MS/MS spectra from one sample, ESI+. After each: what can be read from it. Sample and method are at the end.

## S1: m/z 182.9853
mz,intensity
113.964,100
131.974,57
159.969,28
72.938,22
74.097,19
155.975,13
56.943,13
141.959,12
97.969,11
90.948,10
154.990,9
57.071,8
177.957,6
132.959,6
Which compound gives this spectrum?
Reads as inorganic or metal-containing ion. Estimated probability 0.80. Retention 592 s.

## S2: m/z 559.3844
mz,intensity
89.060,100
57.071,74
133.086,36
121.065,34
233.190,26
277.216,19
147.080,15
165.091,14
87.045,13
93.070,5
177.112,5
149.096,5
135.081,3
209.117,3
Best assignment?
Likely Anapoe-X-114, CC(C)(C)CC(C)(C)c1ccc(OCCOCCOCCOCCOCCOCCOCCOCCO)cc1 (C30H54O9, [M+H]+). Class: Benzene and substituted derivatives. Estimated probability 0.70. Retention 599 s.
Ranked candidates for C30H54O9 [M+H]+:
- 70% Anapoe-X-114, CC(C)(C)CC(C)(C)c1ccc(OCCOCCOCCOCCOCCOCCOCCOCCO)cc1
- 30% other
Peak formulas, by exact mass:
- m/z 277.216 C18H29O2+ (piece *CCOCCOc1ccc(C(C)(C)CC(C)(C)C)cc1)
- m/z 233.190 C16H25O+ (piece *CCOc1ccc(C(C)(C)CC(C)(C)C)cc1)
- m/z 177.112 C8H17O4+ (piece *CCOCCOCCOCCO)
- m/z 165.091 C10H13O2+
- m/z 149.096 C10H13O+
- m/z 147.080 C10H11O+
- m/z 133.086 C6H13O3+ (piece *CCOCCOCCO)
- m/z 121.065 C8H9O+
- m/z 93.070 C7H9+
- m/z 89.060 C4H9O2+ (piece *CCOCCO)
- m/z 87.045 C4H7O2+
- m/z 57.071 C4H9+ (piece *C(C)(C)C)

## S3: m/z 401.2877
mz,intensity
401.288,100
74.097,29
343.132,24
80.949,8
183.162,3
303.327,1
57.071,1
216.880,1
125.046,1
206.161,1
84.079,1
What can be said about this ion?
Tentative composition C20H42NaO6+. Another ion of the same compound would help confirm this. Retention 596 s.

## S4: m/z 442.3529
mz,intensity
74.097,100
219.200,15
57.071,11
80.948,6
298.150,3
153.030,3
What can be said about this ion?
Tentative composition C25H48NO5+. Estimated probability 0.84. Retention 593 s.
Peak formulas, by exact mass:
- m/z 74.097 C4H12N+
- m/z 57.071 C4H9+

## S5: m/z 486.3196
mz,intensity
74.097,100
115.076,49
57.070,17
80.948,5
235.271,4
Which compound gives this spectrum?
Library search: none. Candidate ion formulas, none certain: C22H49NO8P+, score 0.28. Low-mass fragments fit 115.076 C6H11O2+, 74.097 C4H12N+, 57.070 C4H9+. Retention 589 s.

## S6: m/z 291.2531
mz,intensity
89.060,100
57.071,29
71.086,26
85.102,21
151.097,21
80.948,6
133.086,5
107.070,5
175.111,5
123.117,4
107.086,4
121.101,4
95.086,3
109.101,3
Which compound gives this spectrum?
[M+H]+ of C16H34O4; a weak lead is 2-[2-(2-decoxyethoxy)ethoxy]ethanol, CCCCCCCCCCOCCOCCOCCO or something close to it. Class: Organooxygen compounds. Estimated probability 0.52. Retention 595 s.
Ranked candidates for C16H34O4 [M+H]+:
- 52% 2-[2-(2-decoxyethoxy)ethoxy]ethanol, CCCCCCCCCCOCCOCCOCCO
- 4% 2-[2-(2-decan-2-yloxyethoxy)ethoxy]ethanol, CCCCCCCCC(C)OCCOCCOCCO
- 44% other
Peak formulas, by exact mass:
- m/z 151.097 C6H15O4+ (loss of C10H20)
- m/z 123.117 C9H15+ (loss of C7H20O4)
- m/z 107.070 C4H11O3+ (loss of C12H24O)
- m/z 85.102 C6H13+
- m/z 71.086 C5H11+
- m/z 57.071 C4H9+

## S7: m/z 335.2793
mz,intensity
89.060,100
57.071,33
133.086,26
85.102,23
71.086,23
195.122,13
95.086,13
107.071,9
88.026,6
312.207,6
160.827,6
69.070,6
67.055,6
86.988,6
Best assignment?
[M+H]+ of C18H38O5; a weak lead is 2-[2-[2-(2-decoxyethoxy)ethoxy]ethoxy]ethanol, CCCCCCCCCCOCCOCCOCCOCCO or something close to it. Class: Organooxygen compounds. Estimated probability 0.68. Retention 595 s.
Ranked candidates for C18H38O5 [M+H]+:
- 68% 2-[2-[2-(2-decoxyethoxy)ethoxy]ethoxy]ethanol, CCCCCCCCCCOCCOCCOCCOCCO
- 32% other
Peak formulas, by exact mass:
- m/z 107.071 C4H11O3+
- m/z 95.086 C7H11+
- m/z 85.102 C6H13+
- m/z 71.086 C5H11+
- m/z 69.070 C5H9+
- m/z 67.055 C5H7+
- m/z 57.071 C4H9+

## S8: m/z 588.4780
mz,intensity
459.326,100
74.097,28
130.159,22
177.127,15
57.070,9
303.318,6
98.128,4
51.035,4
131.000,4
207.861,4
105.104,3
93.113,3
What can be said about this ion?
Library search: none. Candidate ion formulas, none certain: C40H62NO2+, score 0.84. Under C40H62NO2+: assigned ions: 459.326 C32H43O2+, 177.127 C12H17O+, 130.159 C8H20N+, 74.097 C4H12N+, 57.070 C4H9+. Retention 589 s.

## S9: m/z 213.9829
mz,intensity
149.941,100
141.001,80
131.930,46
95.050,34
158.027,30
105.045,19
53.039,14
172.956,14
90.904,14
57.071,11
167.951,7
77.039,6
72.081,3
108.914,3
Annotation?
Reads as inorganic or metal-containing ion. A better scan would help confirm this. Estimated probability 0.78. Retention 598 s.

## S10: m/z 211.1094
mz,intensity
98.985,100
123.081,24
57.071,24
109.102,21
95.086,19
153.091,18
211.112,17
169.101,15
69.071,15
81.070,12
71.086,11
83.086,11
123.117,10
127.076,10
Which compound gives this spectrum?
Tentative composition C8H20O4P+. Estimated probability 0.73. Retention 589 s.
Peak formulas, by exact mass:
- m/z 211.112 C8H20O4P+ precursor
- m/z 123.081 C8H11O+ (loss of H9O3P)
- m/z 109.102 C8H13+ (loss of H7O4P)
- m/z 98.985 H4O4P+ (loss of C8H16)
- m/z 95.086 C7H11+ (loss of CH9O4P)
- m/z 83.086 C6H11+ (loss of C2H9O4P)
- m/z 81.070 C6H9+ (loss of C2H11O4P)
- m/z 71.086 C5H11+ (loss of C3H9O4P)
- m/z 69.071 C5H9+ (loss of C3H11O4P)
- m/z 57.071 C4H9+ (loss of C4H11O4P)

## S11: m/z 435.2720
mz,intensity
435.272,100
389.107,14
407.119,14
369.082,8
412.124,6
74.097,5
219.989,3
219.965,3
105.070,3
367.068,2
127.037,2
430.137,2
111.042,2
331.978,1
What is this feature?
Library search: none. No formula scored well. Low-mass fragments fit 105.070 C8H9+, 74.097 C4H12N+. Retention 592 s.

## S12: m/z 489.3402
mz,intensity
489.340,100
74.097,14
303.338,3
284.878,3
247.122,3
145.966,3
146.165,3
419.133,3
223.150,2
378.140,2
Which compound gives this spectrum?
Tentative composition C24H50NaO8+. Another ion of the same compound would help confirm this. Retention 594 s.

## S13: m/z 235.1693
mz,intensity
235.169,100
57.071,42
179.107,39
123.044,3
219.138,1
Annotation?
Likely 3,5-Ditert-butyl-4-hydroxybenzaldehyde, CC(C)(C)c1cc(C=O)cc(C(C)(C)C)c1O (C15H22O2, [M+H]+). Estimated probability 0.88. Retention 598 s.
Ranked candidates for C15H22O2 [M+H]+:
- 88% 3,5-Ditert-butyl-4-hydroxybenzaldehyde, CC(C)(C)c1cc(C=O)cc(C(C)(C)C)c1O
- 6% 3,5-Di-tert-butylsalicylaldehyde, CC(C)(C)c1cc(C=O)c(O)c(C(C)(C)C)c1
- 6% other
Peak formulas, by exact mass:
- m/z 235.169 C15H23O2+ precursor
- m/z 179.107 C11H15O2+ (piece *c1cc(C=O)cc(C(C)(C)C)c1O)
- m/z 123.044 C7H7O2+ (loss of C8H16)
- m/z 57.071 C4H9+ (piece *C(C)(C)C)

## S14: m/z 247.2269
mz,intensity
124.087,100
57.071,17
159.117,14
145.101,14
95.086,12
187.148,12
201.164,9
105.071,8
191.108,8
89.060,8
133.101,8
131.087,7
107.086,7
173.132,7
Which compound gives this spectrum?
The ion is C14H31O3+. A better scan would help confirm this. Retention 595 s.

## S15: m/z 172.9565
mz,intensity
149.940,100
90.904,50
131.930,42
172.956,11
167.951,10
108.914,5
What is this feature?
Reads as inorganic or metal-containing ion. Estimated probability 0.80. Retention 591 s.

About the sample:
Source given for the study: environmental samples
MS platform: Q Exactive
Setting: shipboard incubation experiment
Material: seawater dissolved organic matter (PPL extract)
Method: LC-MS/MS positive mode, Q Exactive
Data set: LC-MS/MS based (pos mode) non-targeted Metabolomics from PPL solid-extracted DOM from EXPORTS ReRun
